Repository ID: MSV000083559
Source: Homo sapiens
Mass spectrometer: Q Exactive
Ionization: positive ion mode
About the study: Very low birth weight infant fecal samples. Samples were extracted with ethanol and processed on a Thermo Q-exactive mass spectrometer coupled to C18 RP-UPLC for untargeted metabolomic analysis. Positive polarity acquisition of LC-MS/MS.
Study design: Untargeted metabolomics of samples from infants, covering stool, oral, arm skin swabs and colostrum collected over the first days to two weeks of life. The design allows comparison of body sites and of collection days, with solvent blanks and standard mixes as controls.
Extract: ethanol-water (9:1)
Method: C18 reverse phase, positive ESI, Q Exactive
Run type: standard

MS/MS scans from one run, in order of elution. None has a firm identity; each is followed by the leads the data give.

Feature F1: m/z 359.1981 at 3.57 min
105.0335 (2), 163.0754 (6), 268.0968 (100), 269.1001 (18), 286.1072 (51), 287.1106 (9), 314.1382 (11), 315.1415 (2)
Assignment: Best ion formula, uncertain: C20H27N2O4+. Some main peaks are unassigned, so the spectrum may be mixed.

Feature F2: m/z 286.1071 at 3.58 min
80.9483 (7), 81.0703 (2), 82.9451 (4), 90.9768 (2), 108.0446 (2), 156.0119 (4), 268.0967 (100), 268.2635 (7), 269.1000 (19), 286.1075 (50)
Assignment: [M+H]+ of C16H15NO4, probably Coumarin 343, O=C(O)c1cc2cc3c4c(c2oc1=O)CCCN4CCC3. Class: Coumarins and derivatives.
Peak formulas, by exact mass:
286.1075 precursor
268.0967 C16H14NO3+ loss of H2O
Ranked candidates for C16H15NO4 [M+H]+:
Coumarin 343, O=C(O)c1cc2cc3c4c(c2oc1=O)CCCN4CCC3 (0.74)
none of these (0.26)

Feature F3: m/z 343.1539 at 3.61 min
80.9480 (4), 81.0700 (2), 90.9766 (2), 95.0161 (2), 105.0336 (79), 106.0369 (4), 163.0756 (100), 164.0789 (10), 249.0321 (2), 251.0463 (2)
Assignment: Tentatively Di(propylene glycol) dibenzoate, CC(COCC(C)OC(=O)c1ccccc1)OC(=O)c1ccccc1 (C20H22O5, [M+H]+). Class: Benzene and substituted derivatives.
Peak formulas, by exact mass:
163.0756 C10H11O2+ loss of C10H12O3
105.0336 C7H5O+
Ranked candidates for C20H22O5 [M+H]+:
Di(propylene glycol) dibenzoate, CC(COCC(C)OC(=O)c1ccccc1)OC(=O)c1ccccc1 (0.60)
2-(2-benzoyloxypropoxy)propyl benzoate, CC(COC(=O)c1ccccc1)OCC(C)OC(=O)c1ccccc1 (0.11)
3-(3-benzoyloxypropoxy)propyl benzoate, O=C(OCCCOCCCOC(=O)c1ccccc1)c1ccccc1 (0.10)
2-(1-benzoyloxypropan-2-yloxy)propyl benzoate, CC(COC(=O)c1ccccc1)OC(C)COC(=O)c1ccccc1 (0.09)
none of these (0.10)

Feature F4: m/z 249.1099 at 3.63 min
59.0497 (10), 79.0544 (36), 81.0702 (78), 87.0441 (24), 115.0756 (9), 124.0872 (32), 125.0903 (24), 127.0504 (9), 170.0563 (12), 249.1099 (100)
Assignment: Best ion formula, uncertain: C12H18NaO4+. This scan alone may not settle the call.
Peak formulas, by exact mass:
249.1099 precursor
115.0756 C6H11O2+ loss of C6H7NaO2
87.0441 C4H7O2+ loss of C8H11NaO2
81.0702 C6H9+ loss of C6H9NaO4
79.0544 C6H7+ loss of C6H11NaO4
59.0497 C3H7O+ loss of C9H11NaO3

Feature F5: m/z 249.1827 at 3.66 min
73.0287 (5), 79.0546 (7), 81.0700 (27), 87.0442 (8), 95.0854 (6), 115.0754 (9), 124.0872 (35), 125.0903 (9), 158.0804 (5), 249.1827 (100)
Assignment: C14H26NaO2+; most likely C14H26O2 as [M+Na]+. No structure assigned. Another ion of the same compound would help confirm this.
Peak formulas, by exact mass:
249.1827 precursor
115.0754 C6H11O2+ loss of C8H15Na
95.0854 C7H11+ loss of C7H15NaO2
87.0442 C4H7O2+ loss of C10H19Na
81.0700 C6H9+ loss of C8H17NaO2
79.0546 C6H7+ loss of C8H19NaO2
73.0287 C3H5O2+ loss of C11H21Na

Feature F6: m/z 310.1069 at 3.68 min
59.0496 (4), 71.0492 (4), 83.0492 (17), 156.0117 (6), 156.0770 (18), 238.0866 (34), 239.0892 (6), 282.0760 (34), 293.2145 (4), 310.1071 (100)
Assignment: Best ion formula, uncertain: C18H16NO4+.
Peak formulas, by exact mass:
310.1071 precursor
282.0760 C16H12NO4+ loss of C2H4
238.0866 C15H12NO2+ loss of C3H4O2
83.0492 C5H7O+
71.0492 C4H7O+
59.0496 C3H7O+
Ranked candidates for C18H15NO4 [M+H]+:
ethyl 4-(1,3-dioxo-4H-isoquinolin-2-yl)benzoate, CCOC(=O)c1ccc(N2C(=O)Cc3ccccc3C2=O)cc1 (0.07)
ethyl 4-[(2-oxochromen-4-yl)amino]benzoate, CCOC(=O)c1ccc(Nc2cc(=O)oc3ccccc23)cc1 (0.03)
none of these (0.90)

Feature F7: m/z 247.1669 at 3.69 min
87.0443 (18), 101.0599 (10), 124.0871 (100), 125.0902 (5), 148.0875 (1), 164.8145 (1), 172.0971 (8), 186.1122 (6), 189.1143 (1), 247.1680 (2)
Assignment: Best ion formula, uncertain: C12H19N6+. The call may need more than this one scan.
Peak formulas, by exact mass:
247.1680 precursor
124.0871 C6H10N3+ loss of C6H9N3

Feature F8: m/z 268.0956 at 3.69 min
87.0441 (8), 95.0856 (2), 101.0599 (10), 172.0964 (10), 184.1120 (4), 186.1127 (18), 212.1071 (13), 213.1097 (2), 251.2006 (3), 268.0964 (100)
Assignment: Best ion formula, uncertain: C16H14NO3+. This scan alone may not settle the call.

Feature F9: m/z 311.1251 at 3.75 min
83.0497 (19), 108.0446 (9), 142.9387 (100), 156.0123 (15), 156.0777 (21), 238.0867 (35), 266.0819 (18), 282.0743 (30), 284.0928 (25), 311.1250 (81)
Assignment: Not annotated.

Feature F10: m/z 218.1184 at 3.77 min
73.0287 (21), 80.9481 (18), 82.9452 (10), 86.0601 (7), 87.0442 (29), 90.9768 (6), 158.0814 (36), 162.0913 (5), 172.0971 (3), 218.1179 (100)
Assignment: Small ions: 87.0442 C4H7O2+, 86.0601 C4H8NO+, 73.0287 C3H5O2+.

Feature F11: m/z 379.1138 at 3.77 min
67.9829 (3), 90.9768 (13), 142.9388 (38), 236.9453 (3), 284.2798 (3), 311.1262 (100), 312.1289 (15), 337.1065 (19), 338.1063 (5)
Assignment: C20H20NaO6+; most likely C20H20O6 as [M+Na]+. No structure assigned. This scan alone may not settle the call.

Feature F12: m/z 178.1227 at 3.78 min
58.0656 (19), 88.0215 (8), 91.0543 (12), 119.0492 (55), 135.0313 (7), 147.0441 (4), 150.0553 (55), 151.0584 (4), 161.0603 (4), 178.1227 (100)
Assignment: C11H16NO+; most likely C11H15NO as [M+H]+. No structure assigned.
Peak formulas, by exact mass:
178.1227 precursor
119.0492 C8H7O+ loss of C3H9N
91.0543 C7H7+ loss of C4H9NO
58.0656 C3H8N+ loss of C8H8O

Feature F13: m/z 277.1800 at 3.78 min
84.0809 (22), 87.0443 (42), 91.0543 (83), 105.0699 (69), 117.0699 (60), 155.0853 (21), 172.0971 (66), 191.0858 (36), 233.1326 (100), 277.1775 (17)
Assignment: Small ions: 117.0699 C9H9+, 105.0699 C8H9+, 91.0543 C7H7+, 87.0443 C4H7O2+, 84.0809 C5H10N+. Possible markers: 91.0543 (benzyl or tropylium), 84.0809 (lysine or pipecolate immonium).

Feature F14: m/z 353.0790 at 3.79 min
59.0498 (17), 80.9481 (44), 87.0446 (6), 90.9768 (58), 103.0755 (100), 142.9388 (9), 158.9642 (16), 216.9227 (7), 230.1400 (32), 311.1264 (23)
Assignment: Small ions: 87.0446 C4H7O2+, 59.0498 C3H7O+.

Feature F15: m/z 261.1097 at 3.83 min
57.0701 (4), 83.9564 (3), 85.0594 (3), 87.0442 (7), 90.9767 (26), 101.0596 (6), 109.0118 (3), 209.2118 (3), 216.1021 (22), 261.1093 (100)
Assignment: Best ion formula, uncertain: C13H18NaO4+. Another ion of the same compound would help confirm this.

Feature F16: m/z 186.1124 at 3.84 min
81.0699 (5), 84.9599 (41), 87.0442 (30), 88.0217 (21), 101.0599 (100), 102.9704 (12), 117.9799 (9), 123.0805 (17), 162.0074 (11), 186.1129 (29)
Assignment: Best ion formula, uncertain: C9H16NO3+.
Peak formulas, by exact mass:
186.1129 precursor
123.0805 C8H11O+ loss of CH5NO2
101.0599 C5H9O2+ loss of C4H7NO
87.0442 C4H7O2+ loss of C5H9NO
81.0699 C6H9+ loss of C3H7NO3

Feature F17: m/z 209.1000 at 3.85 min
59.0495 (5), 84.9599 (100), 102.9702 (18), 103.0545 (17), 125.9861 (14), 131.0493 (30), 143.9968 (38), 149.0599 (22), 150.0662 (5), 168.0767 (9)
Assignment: Small ions: 103.0545 C8H7+, 59.0495 C3H7O+.

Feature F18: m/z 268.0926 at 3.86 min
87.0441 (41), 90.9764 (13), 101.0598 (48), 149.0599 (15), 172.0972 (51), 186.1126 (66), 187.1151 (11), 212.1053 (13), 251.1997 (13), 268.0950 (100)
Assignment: Small ions: 87.0441 C4H7O2+.

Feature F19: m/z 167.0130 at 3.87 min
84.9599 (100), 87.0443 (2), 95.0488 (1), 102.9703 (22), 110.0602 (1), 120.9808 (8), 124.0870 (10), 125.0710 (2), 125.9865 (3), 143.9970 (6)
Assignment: Reads as inorganic or metal-containing ion.

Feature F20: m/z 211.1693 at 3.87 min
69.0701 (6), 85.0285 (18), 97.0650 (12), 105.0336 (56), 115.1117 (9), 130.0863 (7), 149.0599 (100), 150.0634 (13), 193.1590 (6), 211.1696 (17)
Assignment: Composition C13H23O2+; not identified further. This scan alone may not settle the call. Some main peaks are unassigned, so the spectrum may be mixed.

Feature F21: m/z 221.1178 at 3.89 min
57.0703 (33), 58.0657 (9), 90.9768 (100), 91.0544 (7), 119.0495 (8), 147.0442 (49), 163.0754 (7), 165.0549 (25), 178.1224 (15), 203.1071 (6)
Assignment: C13H17O3+; most likely C13H16O3 as [M+H]+. No structure assigned. Some main peaks are unassigned, so the spectrum may be mixed.

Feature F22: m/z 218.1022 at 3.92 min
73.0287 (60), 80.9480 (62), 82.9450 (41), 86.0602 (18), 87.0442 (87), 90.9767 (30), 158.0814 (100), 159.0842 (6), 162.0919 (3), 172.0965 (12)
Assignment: C9H16NO5+; most likely C9H15NO5 as [M+H]+. No structure assigned.
Peak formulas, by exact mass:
172.0965 C8H14NO3+ loss of CH2O2
158.0814 C7H12NO3+ loss of C2H4O2
87.0442 C4H7O2+ loss of C5H9NO3
86.0602 C4H8NO+ loss of C5H8O4
73.0287 C3H5O2+ loss of C6H11NO3

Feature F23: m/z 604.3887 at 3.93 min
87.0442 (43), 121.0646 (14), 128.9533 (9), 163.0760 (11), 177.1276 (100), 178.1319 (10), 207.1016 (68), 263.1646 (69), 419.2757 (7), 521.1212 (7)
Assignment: [M+NH4]+ of C34H50O8, probably Cc1cc(CCC(=O)OCCOCCOCCOC(=O)CCc2cc(C)c(O)c(C(C)(C)C)c2)cc(C(C)(C)C)c1O.
Peak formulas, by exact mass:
263.1646 C16H23O3+ (piece *CCOC(=O)CCc1cc(C)c(O)c(C(C)(C)C)c1)
207.1016 C12H15O3+
177.1276 C12H17O+ (piece *Cc1cc(C)c(O)c(C(C)(C)C)c1)
163.0760 C10H11O2+
121.0646 C8H9O+
87.0442 C4H7O2+
Ranked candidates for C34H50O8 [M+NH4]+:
Cc1cc(CCC(=O)OCCOCCOCCOC(=O)CCc2cc(C)c(O)c(C(C)(C)C)c2)cc(C(C)(C)C)c1O (0.83)
none of these (0.17)

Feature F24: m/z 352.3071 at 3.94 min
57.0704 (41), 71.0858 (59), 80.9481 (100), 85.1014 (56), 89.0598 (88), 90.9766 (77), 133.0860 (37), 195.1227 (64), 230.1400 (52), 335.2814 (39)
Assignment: C18H42NO5+; most likely C18H38O5 as [M+NH4]+. No structure assigned. Class: Organooxygen compounds.
Peak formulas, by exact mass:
335.2814 C18H39O5+ loss of NH3
195.1227 C8H19O5+ loss of C10H23N
85.1014 C6H13+
71.0858 C5H11+
57.0704 C4H9+
Ranked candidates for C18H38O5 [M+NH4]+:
2-[2-[2-(2-decoxyethoxy)ethoxy]ethoxy]ethanol, CCCCCCCCCCOCCOCCOCCOCCO (0.12)
2-[2-[2-[2-(8-methylnonoxy)ethoxy]ethoxy]ethoxy]ethanol, CC(C)CCCCCCCOCCOCCOCCOCCO (0.08)
2-[2-[2-[2-(5-methylnonoxy)ethoxy]ethoxy]ethoxy]ethanol, CCCCC(C)CCCCOCCOCCOCCOCCO (0.06)
none of these (0.74)

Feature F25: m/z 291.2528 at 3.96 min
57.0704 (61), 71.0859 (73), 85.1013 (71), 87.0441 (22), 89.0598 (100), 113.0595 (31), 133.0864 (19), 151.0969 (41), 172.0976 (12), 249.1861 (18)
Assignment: Tentatively 2-[2-(2-decoxyethoxy)ethoxy]ethanol, CCCCCCCCCCOCCOCCOCCO or a related isomer (C16H34O4, [M+H]+). Class: Organooxygen compounds.
Peak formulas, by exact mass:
151.0969 C6H15O4+ loss of C10H20
113.0595 C6H9O2+ loss of C10H26O2
87.0441 C4H7O2+
85.1013 C6H13+
71.0859 C5H11+
57.0704 C4H9+
Ranked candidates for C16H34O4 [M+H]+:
2-[2-(2-decoxyethoxy)ethoxy]ethanol, CCCCCCCCCCOCCOCCOCCO (0.52)
2-[2-(2-decan-2-yloxyethoxy)ethoxy]ethanol, CCCCCCCCC(C)OCCOCCOCCO (0.04)
none of these (0.44)

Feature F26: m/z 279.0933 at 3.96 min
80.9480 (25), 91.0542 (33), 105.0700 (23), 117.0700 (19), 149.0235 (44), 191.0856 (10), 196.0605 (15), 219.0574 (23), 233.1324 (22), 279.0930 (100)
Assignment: Composition C18H16OP+; not identified further.

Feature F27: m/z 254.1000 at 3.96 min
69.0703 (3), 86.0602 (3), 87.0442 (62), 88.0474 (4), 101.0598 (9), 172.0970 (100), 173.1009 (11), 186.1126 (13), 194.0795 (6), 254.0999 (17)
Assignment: Tentatively 2-[acetyl(2-acetyloxyethyl)amino]ethyl acetate, CC(=O)OCCN(CCOC(C)=O)C(C)=O (C10H17NO5, [M+Na]+). Class: Carboxylic acids and derivatives.
Peak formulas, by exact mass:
254.0999 precursor
194.0795 C8H13NNaO3+ loss of C2H4O2
186.1126 C9H16NO3+ loss of CHNaO2
172.0970 C8H14NO3+ loss of C2H3NaO2
101.0598 C5H9O2+ loss of C5H8NNaO3
87.0442 C4H7O2+ loss of C6H10NNaO3
Ranked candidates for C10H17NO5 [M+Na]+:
2-[acetyl(2-acetyloxyethyl)amino]ethyl acetate, CC(=O)OCCN(CCOC(C)=O)C(C)=O (0.65)
none of these (0.35)

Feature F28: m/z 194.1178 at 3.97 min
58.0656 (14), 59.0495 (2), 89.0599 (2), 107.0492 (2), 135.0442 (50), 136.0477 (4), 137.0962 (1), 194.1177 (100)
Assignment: Tentatively (4-carboxyphenyl)methyl-trimethylazanium, C[N+](C)(C)Cc1ccc(C(=O)O)cc1 or a related isomer (C11H16NO2, [M]+).
Peak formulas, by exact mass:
194.1177 precursor
135.0442 C8H7O2+ loss of C3H9N
107.0492 C7H7O+ loss of C4H9NO
58.0656 C3H8N+ loss of C8H8O2
Ranked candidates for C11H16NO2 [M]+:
(4-carboxyphenyl)methyl-trimethylazanium, C[N+](C)(C)Cc1ccc(C(=O)O)cc1 (0.40)
(3-carboxyphenyl)methyl-trimethylazanium, C[N+](C)(C)Cc1cccc(C(=O)O)c1 (0.06)
none of these (0.54)

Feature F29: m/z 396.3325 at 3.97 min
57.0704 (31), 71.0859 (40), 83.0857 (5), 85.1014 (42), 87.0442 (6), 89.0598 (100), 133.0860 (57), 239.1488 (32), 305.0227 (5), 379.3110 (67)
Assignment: Tentatively 2-[2-[2-[2-(2-decoxyethoxy)ethoxy]ethoxy]ethoxy]ethanol, CCCCCCCCCCOCCOCCOCCOCCOCCO or a related isomer (C20H42O6, [M+NH4]+). Class: Organooxygen compounds.
Peak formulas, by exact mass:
239.1488 C10H23O6+ loss of C10H23N
133.0860 C6H13O3+
89.0598 C4H9O2+
87.0442 C4H7O2+
85.1014 C6H13+
83.0857 C6H11+
71.0859 C5H11+
57.0704 C4H9+
Ranked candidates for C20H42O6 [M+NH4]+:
2-[2-[2-[2-(2-decoxyethoxy)ethoxy]ethoxy]ethoxy]ethanol, CCCCCCCCCCOCCOCCOCCOCCOCCO (0.52)
CCCCC(C)CCCCOCCOCCOCCOCCOCCO (0.06)
CCCCCCC(C)CCOCCOCCOCCOCCOCCO (0.05)
CC(C)CCCCCCCOCCOCCOCCOCCOCCO (0.04)
CCCCCC(C)CCCOCCOCCOCCOCCOCCO (0.04)
none of these (0.29)

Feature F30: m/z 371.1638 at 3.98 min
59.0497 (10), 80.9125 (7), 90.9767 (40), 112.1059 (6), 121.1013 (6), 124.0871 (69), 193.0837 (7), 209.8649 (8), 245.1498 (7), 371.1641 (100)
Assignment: Small ions: 121.1013 C9H13+, 59.0497 C3H7O+.
